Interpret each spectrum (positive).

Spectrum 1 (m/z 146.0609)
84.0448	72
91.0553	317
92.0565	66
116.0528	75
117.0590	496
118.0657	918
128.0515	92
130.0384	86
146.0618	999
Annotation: Ion formula C9H8NO+; adduct and structure open. Likely class: Isoquinolines and derivatives. A better scan would help confirm this. Elutes at 0.4 min.
Annotated peaks: 91.0553 C7H7+ (loss of C2HNO); 117.0590 C8H7N+•; 118.0657 C8H8N+ (loss of CO); 146.0618 precursor

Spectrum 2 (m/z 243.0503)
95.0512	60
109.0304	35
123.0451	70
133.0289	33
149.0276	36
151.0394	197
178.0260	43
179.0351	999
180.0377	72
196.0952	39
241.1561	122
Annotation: Mass differences fit CH2O2 + H2O to 179.0351. Ranked ion formulas (unconfirmed): C10H11O7+ (53% of fragment height). Top candidate: [M+H]+ of C10H10O7. Under C10H11O7+: fragment formulas: 179.0351 C9H7O4+, 151.0394 C8H7O3+, 123.0451 C7H7O2+. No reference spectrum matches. Elutes at 0.4 min.

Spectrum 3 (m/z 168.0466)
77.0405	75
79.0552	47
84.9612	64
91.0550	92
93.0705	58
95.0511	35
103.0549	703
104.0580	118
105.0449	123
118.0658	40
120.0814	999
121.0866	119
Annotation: Small ions: 120.0814 C8H10N+, 105.0449 C6H5N2+, 103.0549 C8H7+, 93.0705 C7H9+, 91.0550 C7H7+. Possible markers: 120.0814 (phenylalanine immonium). No confident formula. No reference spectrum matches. Elutes at 0.5 min.

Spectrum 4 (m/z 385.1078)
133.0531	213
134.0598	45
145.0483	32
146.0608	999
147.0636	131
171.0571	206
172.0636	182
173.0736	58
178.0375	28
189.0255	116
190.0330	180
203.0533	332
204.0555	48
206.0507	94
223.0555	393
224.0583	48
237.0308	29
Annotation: [M+H]+ of C16H20N2O7S; a weak lead is OCC1OC(SC(Cc2c[nH]c3cccc(O)c23)=NO)C(O)C(O)C1O or something close to it. Elutes at 0.5 min.
Annotated peaks: 133.0531 C8H7NO+•; 146.0608 C9H8NO+; 171.0571 C10H7N2O+; 172.0636 C10H8N2O+•; 189.0255 C10H7NOS+•; 190.0330 C10H8NOS+; 203.0533 C12H11OS+; 223.0555 C10H11N2O2S+
Chance of each structure for C16H20N2O7S [M+H]+: OCC1OC(SC(Cc2c[nH]c3cccc(O)c23)=NO)C(O)C(O)C1O, p=41%; OCC1OC(SC(Cc2c[nH]c3ccc(O)cc23)=NO)C(O)C(O)C1O (in silico), p=6%; other, p=53%

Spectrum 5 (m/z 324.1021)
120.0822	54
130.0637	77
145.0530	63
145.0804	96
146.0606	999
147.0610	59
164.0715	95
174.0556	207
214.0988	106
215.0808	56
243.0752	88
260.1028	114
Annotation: Ranked ion formulas (unconfirmed): C14H18N3O4S+ (74% of fragment height). Top candidate: [M+H]+ of C14H17N3O4S. Under C14H18N3O4S+: fragments: 214.0988 C12H12N3O+, 174.0556 C10H8NO2+, 164.0715 C9H10NO2+, 146.0606 C9H8NO+, 145.0804 C6H13N2S+, 120.0822 C8H10N+. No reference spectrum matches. Elutes at 0.6 min.

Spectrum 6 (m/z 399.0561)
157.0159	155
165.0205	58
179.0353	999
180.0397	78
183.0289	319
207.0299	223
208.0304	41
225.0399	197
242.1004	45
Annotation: Tentative composition C16H15O12+. Elutes at 0.6 min.
Annotated peaks: 179.0353 C9H7O4+; 207.0299 C10H7O5+; 225.0399 C10H9O6+

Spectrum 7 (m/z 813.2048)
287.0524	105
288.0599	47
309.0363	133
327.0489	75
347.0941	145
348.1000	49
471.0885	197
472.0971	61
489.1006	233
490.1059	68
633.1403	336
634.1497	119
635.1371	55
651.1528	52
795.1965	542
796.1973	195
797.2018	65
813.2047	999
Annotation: Mass differences fit H2O to 795.1965, C6H12O6 to 633.1403, C12H20O10 to 489.1006. No confident formula. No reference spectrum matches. Elutes at 0.9 min.

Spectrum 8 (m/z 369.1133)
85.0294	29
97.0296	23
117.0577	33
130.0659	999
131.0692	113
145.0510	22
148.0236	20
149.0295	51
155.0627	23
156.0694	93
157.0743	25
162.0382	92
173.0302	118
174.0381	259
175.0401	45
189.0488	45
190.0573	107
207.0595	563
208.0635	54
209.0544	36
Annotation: Likely 3-Indolylmethyldesulfoglucosinolate, OCC1OC(SC(Cc2c[nH]c3ccccc23)=NO)C(O)C(O)C1O (C16H20N2O6S, [M+H]+). Elutes at 1.0 min.
Annotated peaks: 130.0659 C9H8N+ indolylmethyl (quinolinium); 162.0382 C9H8NS+; 173.0302 C10H7NS+•; 174.0381 C10H8NS+; 189.0488 C10H9N2S+; 190.0573 C10H10N2S+•; 207.0595 C10H11N2OS+
Chance of each structure for C16H20N2O6S [M+H]+: 3-Indolylmethyldesulfoglucosinolate, OCC1OC(SC(Cc2c[nH]c3ccccc23)=NO)C(O)C(O)C1O, p=77%; other, p=23%

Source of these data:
Source given for the study: food metagenome
Acquired on: maXis
Study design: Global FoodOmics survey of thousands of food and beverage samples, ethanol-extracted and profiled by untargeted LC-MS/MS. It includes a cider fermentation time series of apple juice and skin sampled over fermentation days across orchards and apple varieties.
Run details: material: food; extract: ethanol-water; method: C18 reverse phase, positive ESI, maXis Impact HD
Title: GFOP - Food - Plate1-26;28
